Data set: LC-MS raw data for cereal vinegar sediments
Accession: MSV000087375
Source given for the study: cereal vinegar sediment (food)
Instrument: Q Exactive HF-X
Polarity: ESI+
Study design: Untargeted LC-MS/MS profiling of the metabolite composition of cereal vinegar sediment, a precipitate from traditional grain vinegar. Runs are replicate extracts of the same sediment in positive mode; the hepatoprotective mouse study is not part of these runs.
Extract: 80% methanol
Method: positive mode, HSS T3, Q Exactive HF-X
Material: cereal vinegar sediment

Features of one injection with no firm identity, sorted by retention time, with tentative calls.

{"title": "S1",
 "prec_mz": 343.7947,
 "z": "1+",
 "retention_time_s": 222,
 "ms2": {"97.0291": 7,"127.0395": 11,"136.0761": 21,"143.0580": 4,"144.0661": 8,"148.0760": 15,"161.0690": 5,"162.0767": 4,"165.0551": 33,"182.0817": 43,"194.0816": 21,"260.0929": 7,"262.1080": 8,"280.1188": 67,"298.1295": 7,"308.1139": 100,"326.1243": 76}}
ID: By mass alone: 136.0761 C8H10NO+, 127.0395 C6H7O3+, 97.0291 C5H5O2+. Commonly read as 136.0761 (tyrosine immonium), though other structures fit.

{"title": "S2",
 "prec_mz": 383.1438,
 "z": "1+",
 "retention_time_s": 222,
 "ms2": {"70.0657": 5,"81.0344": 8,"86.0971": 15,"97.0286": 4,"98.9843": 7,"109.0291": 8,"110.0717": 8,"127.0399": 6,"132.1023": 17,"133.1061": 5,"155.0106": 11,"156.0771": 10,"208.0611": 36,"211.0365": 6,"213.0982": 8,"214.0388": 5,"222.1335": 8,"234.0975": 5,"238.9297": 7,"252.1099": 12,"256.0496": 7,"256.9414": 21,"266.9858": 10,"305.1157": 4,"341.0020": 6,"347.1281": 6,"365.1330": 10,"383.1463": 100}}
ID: By mass alone: 156.0771 C6H10N3O2+, 132.1023 C6H14NO2+, 127.0399 C6H7O3+, 110.0717 C5H8N3+, 109.0291 C6H5O2+, 97.0286 C5H5O2+, 86.0971 C5H12N+, 81.0344 C5H5O+, 70.0657 C4H8N+. Commonly read as 110.0717 (histidine immonium), 86.0971 (leucine or isoleucine immonium), though other structures fit.

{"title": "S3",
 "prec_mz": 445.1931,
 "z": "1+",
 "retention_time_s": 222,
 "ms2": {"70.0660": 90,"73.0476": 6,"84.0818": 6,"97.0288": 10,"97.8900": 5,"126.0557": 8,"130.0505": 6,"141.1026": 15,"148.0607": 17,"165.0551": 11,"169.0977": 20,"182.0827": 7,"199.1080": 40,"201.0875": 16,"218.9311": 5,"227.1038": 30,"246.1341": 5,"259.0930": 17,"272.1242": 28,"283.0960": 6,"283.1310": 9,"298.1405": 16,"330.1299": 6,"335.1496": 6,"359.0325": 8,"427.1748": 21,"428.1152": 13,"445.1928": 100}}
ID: Likely formula C18H28N4O9 ([M+H]+, ion C18H29N4O9+). This scan alone may not settle the call.
Annotated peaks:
445.1928 C18H29N4O9+ (precursor)
298.1405 C13H20N3O5+
283.1310 C13H19N2O5+
259.0930 C10H15N2O6+
246.1341 C11H20NO5+
227.1038 C10H15N2O4+
201.0875 C8H13N2O4+
199.1080 C9H15N2O3+
182.0827 C9H12NO3+
169.0977 C8H13N2O2+
165.0551 C9H9O3+
148.0607 C5H10NO4+
141.1026 C7H13N2O+
130.0505 C5H8NO3+
126.0557 C6H8NO2+
97.0288 C5H5O2+
84.0818 C5H10N+
70.0660 C4H8N+

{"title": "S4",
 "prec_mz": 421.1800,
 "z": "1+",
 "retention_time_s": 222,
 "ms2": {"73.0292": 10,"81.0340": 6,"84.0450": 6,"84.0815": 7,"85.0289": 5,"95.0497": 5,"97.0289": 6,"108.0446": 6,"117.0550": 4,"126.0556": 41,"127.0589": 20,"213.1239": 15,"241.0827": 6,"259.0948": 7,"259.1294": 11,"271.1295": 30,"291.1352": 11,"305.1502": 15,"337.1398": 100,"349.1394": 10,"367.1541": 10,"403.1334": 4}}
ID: Likely formula C17H28N2O10 ([M+H]+, ion C17H29N2O10+).
Annotated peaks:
349.1394 C14H23NO9+•
337.1398 C16H21N2O6+ (CH8O4 lost)
305.1502 C16H21N2O4+
291.1352 C15H19N2O4+
271.1295 C12H19N2O5+
259.1294 C11H19N2O5+
241.0827 C10H13N2O5+
213.1239 C10H17N2O3+
126.0556 C6H8NO2+
117.0550 C5H9O3+
108.0446 C6H6NO+
97.0289 C5H5O2+
95.0497 C6H7O+
85.0289 C4H5O2+
84.0815 C5H10N+
84.0450 C4H6NO+
81.0340 C5H5O+
73.0292 C3H5O2+

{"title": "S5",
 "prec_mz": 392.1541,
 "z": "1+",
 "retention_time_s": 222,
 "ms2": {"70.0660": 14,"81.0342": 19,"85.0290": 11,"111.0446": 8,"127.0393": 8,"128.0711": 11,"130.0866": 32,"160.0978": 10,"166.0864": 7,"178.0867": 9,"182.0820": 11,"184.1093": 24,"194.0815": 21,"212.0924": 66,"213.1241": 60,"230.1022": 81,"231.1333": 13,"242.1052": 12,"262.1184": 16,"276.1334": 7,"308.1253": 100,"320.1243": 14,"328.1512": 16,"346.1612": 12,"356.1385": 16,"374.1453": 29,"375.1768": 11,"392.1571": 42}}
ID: Losses from the precursor: H2O to 374.1453, C6H10O5 to 230.1022, C6H12O6 to 212.0924. By mass alone: 160.0978 C7H14NO3+, 130.0866 C6H12NO2+, 128.0711 C6H10NO2+, 127.0393 C6H7O3+, 111.0446 C6H7O2+, 85.0290 C4H5O2+, 81.0342 C5H5O+.

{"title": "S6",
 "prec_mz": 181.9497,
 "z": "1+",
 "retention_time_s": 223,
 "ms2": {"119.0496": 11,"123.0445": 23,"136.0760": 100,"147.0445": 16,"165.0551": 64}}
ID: No annotation.

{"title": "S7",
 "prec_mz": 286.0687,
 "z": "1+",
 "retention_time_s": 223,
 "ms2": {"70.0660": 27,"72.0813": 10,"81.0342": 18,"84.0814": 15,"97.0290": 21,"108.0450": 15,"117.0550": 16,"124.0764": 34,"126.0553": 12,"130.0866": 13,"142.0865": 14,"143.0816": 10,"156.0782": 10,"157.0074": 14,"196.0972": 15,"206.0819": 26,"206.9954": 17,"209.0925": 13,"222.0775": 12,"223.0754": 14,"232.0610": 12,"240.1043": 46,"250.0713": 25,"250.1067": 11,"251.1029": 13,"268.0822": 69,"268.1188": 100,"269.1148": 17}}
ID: By mass alone: 142.0865 C7H12NO2+, 130.0866 C6H12NO2+, 126.0553 C6H8NO2+, 124.0764 C7H10NO+, 117.0550 C5H9O3+, 108.0450 C6H6NO+, 97.0290 C5H5O2+, 84.0814 C5H10N+, 81.0342 C5H5O+, 72.0813 C4H10N+, 70.0660 C4H8N+. Commonly read as 84.0814 (lysine or pipecolate immonium), 70.0660 (proline immonium), though other structures fit.

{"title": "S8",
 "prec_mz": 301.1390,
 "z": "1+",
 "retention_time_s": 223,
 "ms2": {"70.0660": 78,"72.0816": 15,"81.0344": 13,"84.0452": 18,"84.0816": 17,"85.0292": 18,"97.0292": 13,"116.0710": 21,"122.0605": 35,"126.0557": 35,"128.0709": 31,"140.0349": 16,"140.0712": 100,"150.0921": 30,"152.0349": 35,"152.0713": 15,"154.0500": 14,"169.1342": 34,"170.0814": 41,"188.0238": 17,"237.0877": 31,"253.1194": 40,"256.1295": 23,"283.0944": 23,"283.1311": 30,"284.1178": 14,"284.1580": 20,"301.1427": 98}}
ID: Losses from the precursor: H2O to 283.1311. By mass alone: 169.1342 C9H17N2O+, 152.0713 C8H10NO2+, 150.0921 C9H12NO+, 140.0712 C7H10NO2+, 140.0349 C6H6NO3+, 128.0709 C6H10NO2+, 126.0557 C6H8NO2+, 122.0605 C7H8NO+, 116.0710 C5H10NO2+, 97.0292 C5H5O2+, 85.0292 C4H5O2+, 84.0816 C5H10N+, 84.0452 C4H6NO+, 81.0344 C5H5O+, 72.0816 C4H10N+. Commonly read as 84.0816 (lysine or pipecolate immonium), 84.0452 (glutamate or glutamine fragment), though other structures fit.
